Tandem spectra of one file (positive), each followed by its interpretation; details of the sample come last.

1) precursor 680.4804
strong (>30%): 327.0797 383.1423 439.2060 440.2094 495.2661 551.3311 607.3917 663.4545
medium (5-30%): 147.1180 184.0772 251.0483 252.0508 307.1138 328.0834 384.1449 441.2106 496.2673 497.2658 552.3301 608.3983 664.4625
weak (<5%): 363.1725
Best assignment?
Neutral losses: NH3 to 663.4545. Fragment formulas: 551.3311 C34H48O4P+, 495.2661 C30H40O4P+, 439.2060 C26H32O4P+, 383.1423 C22H24O4P+. [M+NH4]+ of C42H63O4P, probably Tris(2,4-di-tert-butylphenyl)phosphate, CC(C)(C)c1ccc(OP(=O)(Oc2ccc(C(C)(C)C)cc2C(C)(C)C)Oc2ccc(C(C)(C)C)cc2C(C)(C)C)c(C(C)(C)C)c1. Likely class: Organic phosphoric acids and derivatives. RT = 425 s.
Structure candidates for C42H63O4P [M+NH4]+, most likely first: Tris(2,4-di-tert-butylphenyl)phosphate, CC(C)(C)c1ccc(OP(=O)(Oc2ccc(C(C)(C)C)cc2C(C)(C)C)Oc2ccc(C(C)(C)C)cc2C(C)(C)C)c(C(C)(C)C)c1, p=0.71 | not listed, p=0.29

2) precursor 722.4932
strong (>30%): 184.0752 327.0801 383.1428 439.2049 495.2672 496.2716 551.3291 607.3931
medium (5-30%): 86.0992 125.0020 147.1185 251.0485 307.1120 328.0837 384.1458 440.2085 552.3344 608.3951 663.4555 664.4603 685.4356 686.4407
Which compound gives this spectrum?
Best ion formula, uncertain: C37H73NO10P+. This scan alone may not settle the call. RT = 428 s

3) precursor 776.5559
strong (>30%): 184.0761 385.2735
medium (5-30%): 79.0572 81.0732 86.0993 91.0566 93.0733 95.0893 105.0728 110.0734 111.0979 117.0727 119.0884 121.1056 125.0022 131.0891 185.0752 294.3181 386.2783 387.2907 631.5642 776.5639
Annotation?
Composition C45H79NO7P+; not identified further. Likely class: Glycerophospholipids. This scan alone may not settle the call. RT = 431 s

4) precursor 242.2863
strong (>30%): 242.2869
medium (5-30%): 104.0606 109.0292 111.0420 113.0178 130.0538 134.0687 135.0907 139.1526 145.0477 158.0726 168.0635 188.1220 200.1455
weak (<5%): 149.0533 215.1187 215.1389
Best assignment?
Best ion formula, uncertain: C16H36N+. This scan alone may not settle the call. RT = 458 s

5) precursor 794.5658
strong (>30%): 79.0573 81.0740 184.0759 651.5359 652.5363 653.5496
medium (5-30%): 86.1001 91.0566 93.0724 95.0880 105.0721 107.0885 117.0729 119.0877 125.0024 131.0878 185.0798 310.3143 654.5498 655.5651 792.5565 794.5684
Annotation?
Neutral losses: C2H8NO4P to 653.5496. Best ion formula, uncertain: C45H81NO8P+. RT = 461 s

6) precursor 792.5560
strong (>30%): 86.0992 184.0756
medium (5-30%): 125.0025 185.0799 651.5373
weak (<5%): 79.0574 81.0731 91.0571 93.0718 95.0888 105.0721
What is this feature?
Best ion formula, uncertain: C43H80NNaO8P+. This ion alone may not settle the call. RT = 493 s

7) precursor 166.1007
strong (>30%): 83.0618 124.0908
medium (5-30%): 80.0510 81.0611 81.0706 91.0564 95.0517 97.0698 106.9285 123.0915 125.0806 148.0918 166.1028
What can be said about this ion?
Neutral losses: C2H2O to 124.0908. By mass alone: 83.0618 C4H7N2+, 80.0510 C5H6N+. RT = 499 s

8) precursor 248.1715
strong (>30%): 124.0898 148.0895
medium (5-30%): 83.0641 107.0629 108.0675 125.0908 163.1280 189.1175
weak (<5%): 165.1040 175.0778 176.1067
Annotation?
Composition C12H19N6+; not identified further. What was isolated is the M+1 isotope of that ion. RT = 522 s

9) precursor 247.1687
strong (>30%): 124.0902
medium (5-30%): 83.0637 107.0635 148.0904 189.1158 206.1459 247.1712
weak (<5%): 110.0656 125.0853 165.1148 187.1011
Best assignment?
Best ion formula, uncertain: C12H19N6+. This scan alone may not settle the call. Some main peaks are unassigned, so the spectrum may be mixed. RT = 527 s

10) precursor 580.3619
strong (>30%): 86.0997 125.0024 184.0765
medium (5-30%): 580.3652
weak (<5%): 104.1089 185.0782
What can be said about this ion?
C28H55NO9P+; most likely C28H54NO9P as [M+H]+. No structure assigned. Likely class: Glycerophospholipids. RT = 527 s

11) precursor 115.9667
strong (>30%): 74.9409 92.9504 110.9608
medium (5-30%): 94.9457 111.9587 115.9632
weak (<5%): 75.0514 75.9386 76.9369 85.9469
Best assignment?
Likely inorganic or metal-containing ion. RT = 533 s

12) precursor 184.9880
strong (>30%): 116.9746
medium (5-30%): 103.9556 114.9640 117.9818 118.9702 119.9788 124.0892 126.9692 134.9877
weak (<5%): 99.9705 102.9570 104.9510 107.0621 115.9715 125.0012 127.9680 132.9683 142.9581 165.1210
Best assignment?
Likely inorganic or metal-containing ion. RT = 535 s

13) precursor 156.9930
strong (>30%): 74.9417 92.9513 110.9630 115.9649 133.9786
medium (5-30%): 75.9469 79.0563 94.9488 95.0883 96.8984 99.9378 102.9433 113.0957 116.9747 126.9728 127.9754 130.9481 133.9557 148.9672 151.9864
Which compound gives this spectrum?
Likely inorganic or metal-containing ion. RT = 536 s

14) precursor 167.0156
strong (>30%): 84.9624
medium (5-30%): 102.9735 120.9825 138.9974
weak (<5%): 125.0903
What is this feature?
Likely inorganic or metal-containing ion. RT = 549 s

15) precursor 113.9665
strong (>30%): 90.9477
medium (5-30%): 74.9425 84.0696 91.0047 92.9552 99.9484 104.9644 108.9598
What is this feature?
Likely inorganic or metal-containing ion. RT = 554 s

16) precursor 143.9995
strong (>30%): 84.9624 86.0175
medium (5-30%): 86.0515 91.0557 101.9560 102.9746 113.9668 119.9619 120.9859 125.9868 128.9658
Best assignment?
Likely inorganic or metal-containing ion. This scan alone may not settle the call. RT = 555 s

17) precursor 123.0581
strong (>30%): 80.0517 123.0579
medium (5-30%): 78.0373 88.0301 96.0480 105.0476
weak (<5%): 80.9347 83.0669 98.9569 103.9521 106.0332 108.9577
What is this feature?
Neutral losses: H2O to 105.0476, HCN to 96.0480, HNCO to 80.0517, CH3NO to 78.0373. RT = 556 s

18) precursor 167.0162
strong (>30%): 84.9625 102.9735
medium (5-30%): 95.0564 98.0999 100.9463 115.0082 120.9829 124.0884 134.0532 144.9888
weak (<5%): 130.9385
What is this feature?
Likely inorganic or metal-containing ion. RT = 579 s

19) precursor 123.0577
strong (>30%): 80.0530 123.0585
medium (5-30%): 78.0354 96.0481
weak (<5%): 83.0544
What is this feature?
Neutral losses: HNCO to 80.0530, CH3NO to 78.0354. RT = 584 s

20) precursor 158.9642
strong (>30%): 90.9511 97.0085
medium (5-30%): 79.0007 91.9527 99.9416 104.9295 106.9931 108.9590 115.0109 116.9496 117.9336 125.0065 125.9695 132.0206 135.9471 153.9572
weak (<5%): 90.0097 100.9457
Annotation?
Likely inorganic or metal-containing ion. RT = 588 s

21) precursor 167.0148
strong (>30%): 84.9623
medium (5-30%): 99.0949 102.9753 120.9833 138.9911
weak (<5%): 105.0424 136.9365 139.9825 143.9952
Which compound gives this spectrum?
Likely inorganic or metal-containing ion. RT = 615 s

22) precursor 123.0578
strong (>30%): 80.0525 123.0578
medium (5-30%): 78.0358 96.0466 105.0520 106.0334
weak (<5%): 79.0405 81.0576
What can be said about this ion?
Neutral losses: HCN to 96.0466, HNCO to 80.0525, CH3NO to 78.0358. RT = 621 s

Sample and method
Sample origin: Mus musculus
Instrument: maXis
Sample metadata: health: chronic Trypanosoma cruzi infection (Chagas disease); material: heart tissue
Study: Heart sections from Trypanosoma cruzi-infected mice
